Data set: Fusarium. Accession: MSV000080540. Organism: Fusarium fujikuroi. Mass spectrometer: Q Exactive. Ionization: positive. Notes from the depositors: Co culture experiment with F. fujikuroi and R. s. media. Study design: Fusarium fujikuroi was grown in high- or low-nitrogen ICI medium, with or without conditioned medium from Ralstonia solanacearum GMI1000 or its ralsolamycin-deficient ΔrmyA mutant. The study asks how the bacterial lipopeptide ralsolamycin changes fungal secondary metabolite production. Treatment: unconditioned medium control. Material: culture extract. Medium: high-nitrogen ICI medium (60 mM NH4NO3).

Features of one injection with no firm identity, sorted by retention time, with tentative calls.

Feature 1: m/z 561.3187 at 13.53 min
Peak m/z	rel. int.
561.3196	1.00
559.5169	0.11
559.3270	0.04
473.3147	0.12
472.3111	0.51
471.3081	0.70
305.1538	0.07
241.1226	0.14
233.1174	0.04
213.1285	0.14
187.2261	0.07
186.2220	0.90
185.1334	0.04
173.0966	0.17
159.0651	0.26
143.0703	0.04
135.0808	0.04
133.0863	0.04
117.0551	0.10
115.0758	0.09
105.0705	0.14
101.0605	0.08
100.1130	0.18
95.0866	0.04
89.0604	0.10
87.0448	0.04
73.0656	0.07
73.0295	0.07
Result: Best ion formula, uncertain: C30H50KO7+. This ion alone may not settle the call.

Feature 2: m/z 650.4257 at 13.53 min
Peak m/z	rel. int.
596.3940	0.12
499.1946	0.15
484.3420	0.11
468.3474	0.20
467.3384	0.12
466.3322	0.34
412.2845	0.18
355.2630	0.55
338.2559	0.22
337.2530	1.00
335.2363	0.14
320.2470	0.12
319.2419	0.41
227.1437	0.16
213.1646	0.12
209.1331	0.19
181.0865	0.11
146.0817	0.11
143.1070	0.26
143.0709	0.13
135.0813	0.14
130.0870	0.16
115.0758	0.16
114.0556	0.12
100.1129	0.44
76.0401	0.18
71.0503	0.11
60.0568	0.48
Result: Mass differences fit 3 H2O to 596.3940. Tentative formulas, best first: C36H60NO9+ 0.69. Under C36H60NO9+: fragments: 484.3420 C30H46NO4+, 468.3474 C30H46NO3+, 412.2845 C26H38NO3+, 355.2630 C24H35O2+, 337.2530 C24H33O+, 335.2363 C24H31O+, 319.2419 C24H31+, 227.1437 C16H19O+, 213.1646 C16H21+, 209.1331 C16H17+, 181.0865 C10H13O3+, 143.1070 C8H15O2+, 135.0813 C9H11O+, 115.0758 C6H11O2+, 71.0503 C4H7O+.

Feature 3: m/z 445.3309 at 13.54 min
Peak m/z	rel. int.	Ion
445.3299	0.50	C28H45O4+ (precursor)
428.3264	0.37
427.3219	1.00	C28H43O3+ (loss of H2O)
355.2632	0.73	C24H35O2+ (loss of C4H10O2)
337.2532	0.76
319.2437	0.45
245.1546	0.60	C16H21O2+
227.1438	0.50	C16H19O+
209.1331	0.37	C16H17+
199.1481	0.24	C15H19+
167.1064	0.25	C10H15O2+
159.1170	0.28	C12H15+
147.1167	0.23	C11H15+
135.1173	0.26	C10H15+
127.0759	0.32	C7H11O2+
121.1014	0.24	C9H13+
115.0758	0.35	C6H11O2+
109.1021	0.35	C8H13+
107.0858	0.29	C8H11+
105.0705	0.71	C8H9+
101.0604	0.56	C5H9O2+
100.1129	0.68
95.0866	0.57	C7H11+
89.0605	0.59
87.0448	0.28	C4H7O2+
81.0705	0.45	C6H9+
73.0659	0.47	C4H9O+
73.0293	0.23	C3H5O2+
Result: Best ion formula, uncertain: C28H45O4+. Likely class: Steroids and steroid derivatives. Estimated probability 0.89.
Candidates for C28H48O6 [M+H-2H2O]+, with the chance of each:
- CCC(O)COC(=O)CCC(C)C1CCC2C3C(O)CC4CC(O)CCC4(C)C3CC(O)C12C 0.07
- CC(O)C(C)OC(=O)CCC(C)C1CCC2C3C(O)CC4CC(O)CCC4(C)C3CC(O)C12C 0.07
- CCC(CO)OC(=O)CCC(C)C1CCC2C3C(O)CC4CC(O)CCC4(C)C3CC(O)C12C 0.05
- none of these 0.81

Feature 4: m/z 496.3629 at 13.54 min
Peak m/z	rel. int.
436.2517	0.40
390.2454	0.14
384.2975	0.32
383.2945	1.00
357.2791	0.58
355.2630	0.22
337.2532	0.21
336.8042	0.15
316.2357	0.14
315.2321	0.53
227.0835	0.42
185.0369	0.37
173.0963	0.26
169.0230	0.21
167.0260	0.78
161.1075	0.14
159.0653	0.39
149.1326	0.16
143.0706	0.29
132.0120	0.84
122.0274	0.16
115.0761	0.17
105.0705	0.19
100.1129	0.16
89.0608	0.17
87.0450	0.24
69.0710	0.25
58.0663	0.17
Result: Best ion formula, uncertain: C28H50NO6+.

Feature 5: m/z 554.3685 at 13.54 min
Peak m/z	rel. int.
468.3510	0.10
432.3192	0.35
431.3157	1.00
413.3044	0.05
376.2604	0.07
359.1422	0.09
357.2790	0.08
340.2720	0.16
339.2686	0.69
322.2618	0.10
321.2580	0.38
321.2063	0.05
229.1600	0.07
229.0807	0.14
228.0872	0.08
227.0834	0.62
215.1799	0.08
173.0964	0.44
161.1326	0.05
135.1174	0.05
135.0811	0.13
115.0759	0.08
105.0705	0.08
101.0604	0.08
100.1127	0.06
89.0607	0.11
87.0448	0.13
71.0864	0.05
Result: Best ion formula, uncertain: C30H52NO8+. A better scan would help confirm this.

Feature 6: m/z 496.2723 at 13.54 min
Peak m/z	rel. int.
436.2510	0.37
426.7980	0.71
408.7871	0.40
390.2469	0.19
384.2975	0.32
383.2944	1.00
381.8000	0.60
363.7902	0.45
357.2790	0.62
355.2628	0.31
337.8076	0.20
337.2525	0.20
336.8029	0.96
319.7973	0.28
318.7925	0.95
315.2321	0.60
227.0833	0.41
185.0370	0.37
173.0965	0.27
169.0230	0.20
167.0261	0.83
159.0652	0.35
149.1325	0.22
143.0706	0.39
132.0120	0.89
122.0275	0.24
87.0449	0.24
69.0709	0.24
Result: Fragments with one fitting formula: 149.1325 C11H17+, 87.0449 C4H7O2+.

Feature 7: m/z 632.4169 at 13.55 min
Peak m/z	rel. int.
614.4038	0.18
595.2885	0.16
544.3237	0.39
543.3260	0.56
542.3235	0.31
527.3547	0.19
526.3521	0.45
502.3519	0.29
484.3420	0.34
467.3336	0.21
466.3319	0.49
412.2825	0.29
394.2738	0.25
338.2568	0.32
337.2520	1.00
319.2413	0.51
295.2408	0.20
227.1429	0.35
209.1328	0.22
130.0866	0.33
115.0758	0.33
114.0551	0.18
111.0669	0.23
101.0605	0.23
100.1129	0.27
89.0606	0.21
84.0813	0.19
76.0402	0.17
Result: Fragments with one fitting formula: 130.0866 C6H12NO2+, 115.0758 C6H11O2+, 114.0551 C5H8NO2+, 111.0669 C4H7N4+, 101.0605 C5H9O2+, 100.1129 C6H14N+, 89.0606 C4H9O2+, 84.0813 C5H10N+, 76.0402 C2H6NO2+. Possible markers: 89.0606 (polyethylene glycol unit), 84.0813 (lysine or pipecolate immonium).

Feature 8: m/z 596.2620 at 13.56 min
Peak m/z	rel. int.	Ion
538.3497	0.13
427.3204	0.06	C28H43O3+ (loss of C2ClNO6)
359.1412	0.08	C21H24ClO3+
357.2766	0.06
356.2657	0.19
355.2633	0.43	C24H35O2+
338.2563	0.06
337.2532	0.14	C24H33O+
319.2412	0.10	C18H36ClO2+
229.0800	0.19
228.0865	0.10
227.0835	1.00	C12H16ClO2+
173.0963	0.34	C12H13O+
163.0155	0.08	C6H8ClO3+
144.0736	0.03
143.0706	0.70
135.0808	0.29	C9H11O+
135.0214	0.11	C5H8ClO2+
117.0550	0.37	C5H9O3+
115.0758	0.26	C6H11O2+
105.0705	0.04
101.0604	0.06	C5H9O2+
100.1128	0.06
90.0922	0.08
89.0604	0.09	C4H9O2+
87.0451	0.14	C4H7O2+
73.0658	0.10	C4H9O+
60.0566	0.07
Result: Likely formula C30H39ClO9 ([M+NH4]+, ion C30H43ClNO9+). Likely class: Benzene and substituted derivatives. Estimated probability 0.87.

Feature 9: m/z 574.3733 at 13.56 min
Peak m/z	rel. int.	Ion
574.3740	0.31	C33H52NO7+ (precursor)
557.3670	0.16
556.3634	0.42	C33H50NO6+ (loss of H2O)
487.3655	0.09
486.3498	0.26
485.3237	0.79
470.3535	0.06
469.3506	0.36
468.3472	1.00	C30H46NO3+ (loss of C3H6O4)
415.3055	0.05	C23H43O6+ (loss of C10H9NO)
414.3056	0.13
413.2653	0.12
396.2888	0.10
368.2946	0.10	C25H38NO+
340.2710	0.05
339.2683	0.21	C24H35O+
337.2532	0.06	C24H33O+
322.2620	0.04
321.2576	0.14	C24H33+
295.2418	0.06	C22H31+
215.1800	0.04
161.1327	0.05	C12H17+
133.0865	0.05
130.0868	0.16	C6H12NO2+
114.0555	0.06	C5H8NO2+
112.0762	0.07	C6H10NO+
89.0606	0.11
76.0403	0.06	C2H6NO2+
Result: Best ion formula, uncertain: C33H52NO7+. Estimated probability 0.79.

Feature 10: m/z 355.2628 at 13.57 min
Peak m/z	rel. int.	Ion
355.2632	1.00	C24H35O2+ (precursor)
308.9008	0.30
261.1852	0.23	C17H25O2+ (loss of C7H10)
247.1693	0.24	C16H23O2+ (loss of C8H12)
221.1541	0.13	C14H21O2+ (loss of C10H14)
215.1798	0.22	C16H23+ (loss of C8H12O2)
213.1638	0.13	C16H21+ (loss of C8H14O2)
201.1639	0.12	C15H21+ (loss of C9H14O2)
195.1389	0.12	C12H19O2+ (loss of C12H16)
175.1480	0.14	C13H19+ (loss of C11H16O2)
161.1325	0.20	C12H17+ (loss of C12H18O2)
159.1172	0.12	C12H15+ (loss of C12H20O2)
149.1328	0.29	C11H17+
147.1171	0.21	C11H15+
135.1173	0.23	C10H15+
133.1012	0.12	C10H13+
121.1014	0.21	C9H13+
119.0858	0.12	C9H11+
115.0758	0.79	C6H11O2+
109.1016	0.24	C8H13+
107.0862	0.22	C8H11+
105.0705	0.45	C8H9+
101.0606	0.52	C5H9O2+
100.1129	0.13
95.0864	0.26	C7H11+
83.0864	0.16	C6H11+
81.0708	0.23	C6H9+
71.0866	0.16	C5H11+
Result: Likely formula C24H38O4 ([M+H-2H2O]+, ion C24H35O2+). Estimated probability 0.77.

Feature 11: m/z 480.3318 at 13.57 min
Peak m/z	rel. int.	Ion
358.2823	0.30
357.2790	1.00	C24H37O2+ (loss of C3H9NO4)
339.2951	0.20
247.1691	0.07	C16H23O2+
227.0837	0.25
215.1796	0.07	C16H23+
195.1381	0.05	C12H19O2+
161.1320	0.06	C12H17+
149.1329	0.07	C11H17+
147.1170	0.05	C11H15+
143.0706	0.06
135.1169	0.07	C10H15+
135.0810	0.10	C9H11O+
117.0550	0.08	C5H9O3+
115.0759	0.08	C6H11O2+
107.0859	0.05	C8H11+
105.0707	0.11	C8H9+
101.0603	0.06	C5H9O2+
100.1129	0.13
95.0863	0.05	C7H11+
89.0605	0.08
87.0449	0.06	C4H7O2+
85.1019	0.05	C6H13+
83.0864	0.06	C6H11+
81.0709	0.07	C6H9+
71.0865	0.14	C5H11+
69.0710	0.07	C5H9+
57.0709	0.06	C4H9+
Result: Best ion formula, uncertain: C27H46NO6+. Estimated probability 0.59.

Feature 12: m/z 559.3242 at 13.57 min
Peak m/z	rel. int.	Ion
559.3267	0.04	C30H48NaO8+ (precursor)
523.2674	0.06
473.3145	0.04
472.3115	0.31
471.3082	1.00	C27H44NaO5+ (loss of C3H4O3)
241.1222	0.02
213.1279	0.03
186.2222	0.04
175.1233	0.08
105.0706	0.09	C8H9+
100.1129	0.03
Result: Best ion formula, uncertain: C30H48NaO8+. This ion alone may not settle the call. Estimated probability 0.63.

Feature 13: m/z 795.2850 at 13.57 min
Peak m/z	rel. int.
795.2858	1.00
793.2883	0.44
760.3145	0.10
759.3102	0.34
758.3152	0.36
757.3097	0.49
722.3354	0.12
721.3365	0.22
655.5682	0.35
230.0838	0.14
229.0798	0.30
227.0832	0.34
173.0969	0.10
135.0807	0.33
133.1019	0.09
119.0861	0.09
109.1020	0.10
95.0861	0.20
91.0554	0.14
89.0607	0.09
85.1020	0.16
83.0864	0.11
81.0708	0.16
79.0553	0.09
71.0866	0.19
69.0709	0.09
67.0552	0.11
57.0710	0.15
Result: Mass differences fit HCl to 759.3102. Fragments with one fitting formula: 135.0807 C9H11O+, 133.1019 C10H13+, 119.0861 C9H11+, 109.1020 C8H13+, 95.0861 C7H11+, 89.0607 C4H9O2+, 85.1020 C6H13+, 83.0864 C6H11+, 81.0708 C6H9+, 67.0552 C5H7+. Possible markers: 89.0607 (polyethylene glycol unit).

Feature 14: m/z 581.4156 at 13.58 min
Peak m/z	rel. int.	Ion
528.3688	0.08	C32H50NO5+ (loss of 2 H2O + NH3)
469.3501	0.39
468.3472	1.00	C30H46NO3+ (loss of C2H11NO4)
427.3219	0.09
381.3150	0.07
363.3052	0.09
355.2629	0.10
338.2560	0.24
337.2527	0.88
320.2469	0.08
319.2422	0.34	C24H31+
266.1302	0.06
227.1785	0.07
227.1433	0.13	C16H19O+
227.0835	0.29
214.1441	0.10	C11H20NO3+
213.1639	0.10	C16H21+
209.1332	0.11	C16H17+
173.0960	0.07	C12H13O+
135.0808	0.23	C9H11O+
132.1024	0.47	C6H14NO2+
115.0758	0.07	C6H11O2+
89.0606	0.26
85.1021	0.09	C6H13+
76.0402	0.15	C2H6NO2+
71.0866	0.14	C5H11+
60.0567	0.08
57.0710	0.10	C4H9+
Result: Likely formula C32H53NO7 ([M+NH4]+, ion C32H57N2O7+). Likely class: Steroids and steroid derivatives. Estimated probability 0.81.

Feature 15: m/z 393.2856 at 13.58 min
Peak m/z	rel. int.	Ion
378.2654	0.02
377.2626	0.26
376.2595	1.00	C21H34N3O3+ (loss of NH3)
167.0339	0.02
150.0269	0.05
149.0236	0.26	C8H5O3+
121.0652	0.03
105.0705	0.02
71.0866	0.09	C5H11+
57.0712	0.02
Result: Best ion formula, uncertain: C21H37N4O3+. Estimated probability 0.64.
Candidates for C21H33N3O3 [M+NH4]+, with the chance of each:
- CC(C)(C)C(=O)Nc1cc(NC(=O)C(C)(C)C)cc(NC(=O)C(C)(C)C)c1 0.25
- none of these 0.75

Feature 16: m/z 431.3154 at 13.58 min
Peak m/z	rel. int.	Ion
431.3153	0.25	C27H43O4+ (precursor)
339.2679	0.41	C24H35O+ (loss of C3H8O3)
321.2584	0.30	C24H33+ (loss of C3H10O4)
312.2990	0.20
311.2947	0.86	C20H39O2+ (loss of C7H4O2)
215.1797	0.13	C16H23+
161.1325	0.15	C12H17+
151.1118	0.13	C10H15O+
139.0757	0.15	C8H11O2+
135.1172	0.13	C10H15+
133.0864	0.64
129.0917	0.30	C7H13O2+
129.0555	0.24	C6H9O3+
121.1017	0.20	C9H13+
115.0757	0.16	C6H11O2+
111.0445	0.22	C6H7O2+
109.1016	0.22	C8H13+
107.0862	0.13	C8H11+
105.0705	0.54	C8H9+
101.0605	0.16	C5H9O2+
100.1129	0.32
98.9848	0.22
97.1019	0.30	C7H13+
95.0861	0.19	C7H11+
89.0606	1.00
83.0865	0.14	C6H11+
81.0708	0.21	C6H9+
71.0864	0.14	C5H11+
Result: Best ion formula, uncertain: C27H43O4+. Estimated probability 0.79.

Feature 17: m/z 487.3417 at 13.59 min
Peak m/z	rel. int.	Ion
427.3200	0.39	C28H43O3+ (loss of C2H4O2)
355.2632	0.48	C24H35O2+ (loss of C6H12O3)
339.2692	0.39	C24H35O+ (loss of C6H12O4)
337.2525	0.56	C24H33O+ (loss of C6H14O4)
321.2581	0.42	C24H33+ (loss of C6H14O5)
319.2431	0.35
245.1543	0.21	C16H21O2+
227.1440	0.20	C16H19O+
215.1790	0.19	C16H23+
213.1639	0.18	C16H21+
201.1644	0.18	C15H21+
196.0608	0.40
161.1325	0.17	C12H17+
159.1169	0.22	C12H15+
149.1321	0.18	C11H17+
132.1023	1.00
127.0759	0.38	C7H11O2+
117.0553	0.19	C5H9O3+
115.0757	0.97	C6H11O2+
109.1018	0.17	C8H13+
101.0602	0.17	C5H9O2+
100.1127	0.25
95.0864	0.19	C7H11+
89.0607	0.18
85.0656	0.18	C5H9O+
81.0708	0.18	C6H9+
76.0403	0.64
73.0657	0.25	C4H9O+
Result: The ion is C30H47O5+. Likely class: Steroids and steroid derivatives. Estimated probability 0.99.

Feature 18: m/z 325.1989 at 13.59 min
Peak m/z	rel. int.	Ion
325.1992	0.67	C16H30NaO5+ (precursor)
269.1394	0.07
224.1365	0.03
223.1331	0.23	C13H19O3+ (loss of C3H11NaO2)
221.1902	0.05	C15H25O+ (loss of CH5NaO4)
203.1796	0.05	C15H23+ (loss of CH7NaO5)
179.0908	0.04
178.0867	0.15
173.0962	0.03
169.0862	0.24	C9H13O3+ (loss of C7H17NaO2)
163.1485	0.04
161.1330	0.03
147.1170	0.10	C11H15+ (loss of C5H15NaO5)
133.0655	0.03
121.1017	0.07	C9H13+
111.0809	0.03
109.1017	0.09	C8H13+
107.0861	0.03
107.0498	1.00	C7H7O+
105.0706	0.09	C8H9+
98.9851	0.13
95.0865	0.10	C7H11+
89.0606	0.03
87.0451	0.04
86.0973	0.04
83.0865	0.07	C6H11+
71.0866	0.03
69.0709	0.05	C5H9+
Result: Likely formula C16H30O5 ([M+Na]+, ion C16H30NaO5+). This ion alone may not settle the call. Estimated probability 0.70.

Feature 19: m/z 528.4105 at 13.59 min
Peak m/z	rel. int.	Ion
441.2952	0.05
421.0549	0.04
413.2664	0.04
389.3034	0.07
339.2688	0.05
241.1235	0.06
213.1280	0.07	C15H17O+
177.1125	0.10	C8H17O4+
141.1641	0.04
133.0864	0.43	C6H13O3+
132.1023	0.03
117.0916	0.05	C6H13O2+
117.0551	0.05	C5H9O3+
115.0759	0.11	C6H11O2+
105.0709	0.08	C8H9+
100.1128	0.13
95.0865	0.04
90.0639	0.04
89.0606	1.00	C4H9O2+
87.0449	0.05	C4H7O2+
85.1020	0.27	C6H13+
83.0863	0.05	C6H11+
81.0709	0.04
73.0659	0.08	C4H9O+
71.0866	0.25	C5H11+
69.0709	0.03
59.0502	0.04	C3H7O+
57.0710	0.13	C4H9+
Result: Tentatively CCCCCCCCCCOCCOCCOCCOCCOCCOCCOCCOCCO or a related isomer (C26H54O9, [M+NH4]+). Likely class: Organooxygen compounds. Estimated probability 0.67.
Candidates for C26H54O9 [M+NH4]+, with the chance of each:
- CCCCCCCCCCOCCOCCOCCOCCOCCOCCOCCOCCO 0.67
- none of these 0.33
